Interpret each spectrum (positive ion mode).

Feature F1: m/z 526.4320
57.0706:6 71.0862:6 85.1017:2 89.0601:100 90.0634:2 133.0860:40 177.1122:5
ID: By mass alone: 133.0860 C6H13O3+, 89.0601 C4H9O2+, 71.0862 C5H11+. Often a marker: 133.0860 (polyethylene glycol unit), 89.0601 (polyethylene glycol unit); isomers are possible. Retention time: 9.1 min.

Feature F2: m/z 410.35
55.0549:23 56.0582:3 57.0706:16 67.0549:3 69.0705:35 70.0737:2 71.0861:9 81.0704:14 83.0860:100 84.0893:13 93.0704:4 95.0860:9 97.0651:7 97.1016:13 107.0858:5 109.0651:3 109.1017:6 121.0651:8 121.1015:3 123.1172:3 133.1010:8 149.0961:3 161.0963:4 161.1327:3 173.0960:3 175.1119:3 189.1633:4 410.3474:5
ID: Ion C29H45O+, likely [M+H]+ of C29H44O; structure open. Likely class: Steroids and steroid derivatives. What was isolated is the M+1 isotope of that ion. (p = 0.83). Retention time: 9.5 min.

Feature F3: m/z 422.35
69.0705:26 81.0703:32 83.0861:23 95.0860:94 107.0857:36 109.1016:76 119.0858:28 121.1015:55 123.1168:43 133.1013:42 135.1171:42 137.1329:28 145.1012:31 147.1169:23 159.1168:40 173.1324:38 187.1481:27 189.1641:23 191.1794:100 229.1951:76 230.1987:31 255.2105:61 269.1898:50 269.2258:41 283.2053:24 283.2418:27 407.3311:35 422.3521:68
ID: By mass alone: 123.1168 C9H15+, 109.1016 C8H13+, 95.0860 C7H11+. Retention time: 9.5 min.

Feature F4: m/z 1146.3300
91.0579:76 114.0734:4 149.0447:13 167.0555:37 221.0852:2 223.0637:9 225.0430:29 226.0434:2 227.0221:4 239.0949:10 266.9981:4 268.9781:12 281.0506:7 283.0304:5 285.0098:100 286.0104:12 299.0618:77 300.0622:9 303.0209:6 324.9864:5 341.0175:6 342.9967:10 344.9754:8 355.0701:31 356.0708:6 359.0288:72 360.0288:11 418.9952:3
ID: Reads as siloxane background ion. (p = 0.95). Retention time: 9.2 min.

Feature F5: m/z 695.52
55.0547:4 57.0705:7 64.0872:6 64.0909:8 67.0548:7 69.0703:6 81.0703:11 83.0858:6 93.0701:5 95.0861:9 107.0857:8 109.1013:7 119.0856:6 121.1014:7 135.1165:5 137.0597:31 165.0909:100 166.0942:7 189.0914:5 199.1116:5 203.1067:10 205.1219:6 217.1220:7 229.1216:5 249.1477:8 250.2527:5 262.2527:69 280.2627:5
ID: By mass alone: 107.0857 C8H11+, 95.0861 C7H11+, 81.0703 C6H9+. Retention time: 9.3 min.

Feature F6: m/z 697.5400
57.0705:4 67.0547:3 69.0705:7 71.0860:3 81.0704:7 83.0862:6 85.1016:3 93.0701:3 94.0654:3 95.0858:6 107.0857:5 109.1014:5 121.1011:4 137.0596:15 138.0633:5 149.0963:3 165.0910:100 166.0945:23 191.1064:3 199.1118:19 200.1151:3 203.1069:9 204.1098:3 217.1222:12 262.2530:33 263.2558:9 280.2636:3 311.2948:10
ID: By mass alone: 83.0862 C6H11+, 81.0704 C6H9+, 69.0705 C5H9+. Retention time: 9.3 min.

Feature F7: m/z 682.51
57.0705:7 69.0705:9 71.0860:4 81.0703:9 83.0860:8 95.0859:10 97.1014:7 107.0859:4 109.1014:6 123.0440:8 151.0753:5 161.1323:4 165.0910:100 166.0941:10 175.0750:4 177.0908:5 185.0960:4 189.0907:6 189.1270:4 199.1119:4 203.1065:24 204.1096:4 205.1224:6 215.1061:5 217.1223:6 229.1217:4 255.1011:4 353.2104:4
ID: By mass alone: 95.0859 C7H11+, 81.0703 C6H9+, 69.0705 C5H9+. Retention time: 9.1 min.

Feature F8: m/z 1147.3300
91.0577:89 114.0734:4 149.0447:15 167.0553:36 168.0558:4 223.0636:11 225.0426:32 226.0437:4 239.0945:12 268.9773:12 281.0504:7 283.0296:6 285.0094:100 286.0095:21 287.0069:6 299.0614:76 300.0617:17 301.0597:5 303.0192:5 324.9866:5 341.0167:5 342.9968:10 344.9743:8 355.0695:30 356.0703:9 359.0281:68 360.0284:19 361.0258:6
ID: Reads as siloxane background ion. (p = 0.95). Retention time: 9.2 min.

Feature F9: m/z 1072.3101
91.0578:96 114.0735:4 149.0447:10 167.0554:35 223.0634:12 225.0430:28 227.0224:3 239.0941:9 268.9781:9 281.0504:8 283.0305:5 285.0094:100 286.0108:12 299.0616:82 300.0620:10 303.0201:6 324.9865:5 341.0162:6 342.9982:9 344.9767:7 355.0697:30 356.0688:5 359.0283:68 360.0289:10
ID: Reads as siloxane background ion. (p = 0.95). Retention time: 9.5 min.

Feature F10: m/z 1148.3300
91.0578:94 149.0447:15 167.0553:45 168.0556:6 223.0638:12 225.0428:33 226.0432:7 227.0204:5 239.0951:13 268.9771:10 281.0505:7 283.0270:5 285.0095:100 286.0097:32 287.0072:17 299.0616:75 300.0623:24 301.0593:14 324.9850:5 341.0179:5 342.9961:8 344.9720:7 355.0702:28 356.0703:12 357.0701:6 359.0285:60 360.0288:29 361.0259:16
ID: Reads as siloxane background ion. (p = 0.95). Retention time: 9.2 min.

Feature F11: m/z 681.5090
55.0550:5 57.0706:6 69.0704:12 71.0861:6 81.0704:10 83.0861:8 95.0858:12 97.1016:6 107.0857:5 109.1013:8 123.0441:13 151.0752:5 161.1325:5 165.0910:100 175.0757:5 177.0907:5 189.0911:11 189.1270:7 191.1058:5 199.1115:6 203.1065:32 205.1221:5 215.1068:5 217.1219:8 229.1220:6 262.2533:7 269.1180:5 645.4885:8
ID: By mass alone: 123.0441 C7H7O2+, 95.0858 C7H11+, 69.0704 C5H9+. Retention time: 9.1 min.

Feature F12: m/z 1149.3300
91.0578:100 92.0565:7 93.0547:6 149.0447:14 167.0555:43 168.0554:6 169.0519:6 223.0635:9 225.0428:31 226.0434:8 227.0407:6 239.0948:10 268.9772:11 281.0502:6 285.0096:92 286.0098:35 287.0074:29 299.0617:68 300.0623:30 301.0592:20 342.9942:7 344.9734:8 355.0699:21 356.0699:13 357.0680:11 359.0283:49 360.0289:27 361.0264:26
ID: Reads as siloxane background ion. (p = 0.95). Retention time: 9.2 min.

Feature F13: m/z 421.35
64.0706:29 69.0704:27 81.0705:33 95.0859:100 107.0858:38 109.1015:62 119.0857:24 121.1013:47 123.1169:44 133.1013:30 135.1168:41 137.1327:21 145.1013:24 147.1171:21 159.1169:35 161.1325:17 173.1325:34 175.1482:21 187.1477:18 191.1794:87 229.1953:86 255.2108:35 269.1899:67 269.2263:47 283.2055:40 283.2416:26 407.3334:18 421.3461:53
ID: By mass alone: 123.1169 C9H15+, 109.1015 C8H13+, 95.0859 C7H11+. Retention time: 9.4 min.

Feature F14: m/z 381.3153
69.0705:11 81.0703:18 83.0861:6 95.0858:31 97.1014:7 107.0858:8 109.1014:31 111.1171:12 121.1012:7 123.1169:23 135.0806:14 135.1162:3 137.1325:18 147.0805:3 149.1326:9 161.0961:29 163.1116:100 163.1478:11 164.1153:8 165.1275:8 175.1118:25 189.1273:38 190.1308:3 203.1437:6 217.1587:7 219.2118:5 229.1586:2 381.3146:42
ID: By mass alone: 123.1169 C9H15+, 109.1014 C8H13+, 95.0858 C7H11+. Retention time: 9.7 min.

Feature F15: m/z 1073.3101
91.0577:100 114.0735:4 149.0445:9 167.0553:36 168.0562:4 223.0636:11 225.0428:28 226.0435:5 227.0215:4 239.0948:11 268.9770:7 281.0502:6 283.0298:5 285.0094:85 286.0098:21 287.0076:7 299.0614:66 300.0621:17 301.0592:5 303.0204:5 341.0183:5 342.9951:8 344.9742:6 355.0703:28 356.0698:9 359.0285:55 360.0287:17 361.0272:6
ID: Reads as siloxane background ion. (p = 0.95). Retention time: 9.5 min.

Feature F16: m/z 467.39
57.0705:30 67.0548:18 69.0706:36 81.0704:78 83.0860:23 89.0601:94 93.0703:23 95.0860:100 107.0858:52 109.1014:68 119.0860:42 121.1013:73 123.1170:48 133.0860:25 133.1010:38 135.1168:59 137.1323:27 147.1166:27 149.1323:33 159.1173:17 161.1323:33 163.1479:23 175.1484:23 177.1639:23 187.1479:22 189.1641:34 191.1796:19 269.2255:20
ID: By mass alone: 95.0860 C7H11+, 89.0601 C4H9O2+, 81.0704 C6H9+. Often a marker: 89.0601 (polyethylene glycol unit); isomers are possible. Retention time: 9.1 min.

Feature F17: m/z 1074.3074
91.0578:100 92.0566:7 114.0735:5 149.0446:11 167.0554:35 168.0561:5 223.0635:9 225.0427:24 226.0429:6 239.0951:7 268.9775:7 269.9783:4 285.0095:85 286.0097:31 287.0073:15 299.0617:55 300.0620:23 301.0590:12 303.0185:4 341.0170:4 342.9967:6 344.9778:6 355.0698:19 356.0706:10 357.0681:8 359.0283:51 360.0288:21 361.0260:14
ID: Reads as siloxane background ion. (p = 0.95). Retention time: 9.5 min.

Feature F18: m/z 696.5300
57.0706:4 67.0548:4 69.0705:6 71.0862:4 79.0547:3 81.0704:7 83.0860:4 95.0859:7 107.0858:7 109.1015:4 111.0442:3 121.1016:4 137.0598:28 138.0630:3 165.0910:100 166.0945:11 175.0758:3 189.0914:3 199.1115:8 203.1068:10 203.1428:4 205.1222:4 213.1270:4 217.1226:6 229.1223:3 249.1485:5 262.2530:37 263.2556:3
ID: By mass alone: 107.0858 C8H11+, 95.0859 C7H11+, 81.0704 C6H9+. Retention time: 9.3 min.

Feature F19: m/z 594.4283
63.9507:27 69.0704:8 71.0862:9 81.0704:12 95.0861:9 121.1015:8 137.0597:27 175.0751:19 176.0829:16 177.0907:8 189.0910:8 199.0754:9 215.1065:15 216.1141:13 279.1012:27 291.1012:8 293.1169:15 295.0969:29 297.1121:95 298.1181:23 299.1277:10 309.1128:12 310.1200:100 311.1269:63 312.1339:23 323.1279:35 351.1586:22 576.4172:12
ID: By mass alone: 95.0861 C7H11+, 81.0704 C6H9+, 71.0862 C5H11+. Retention time: 9.1 min.

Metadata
Organism or sample type: Euphorbiaceae
Instrument: Q-Exactive Plus
Preparation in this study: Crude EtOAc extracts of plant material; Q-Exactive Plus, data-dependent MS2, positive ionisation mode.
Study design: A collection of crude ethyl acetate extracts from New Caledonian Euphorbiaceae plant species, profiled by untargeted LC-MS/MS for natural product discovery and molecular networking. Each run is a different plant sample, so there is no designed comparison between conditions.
Method: Q-Exactive Plus, ddMS2, positive mode
Setting: New Caledonia
Material: plant crude extract
Extract: ethyl acetate
Data set: New Caledonian Euphorbiaceae part1
Repository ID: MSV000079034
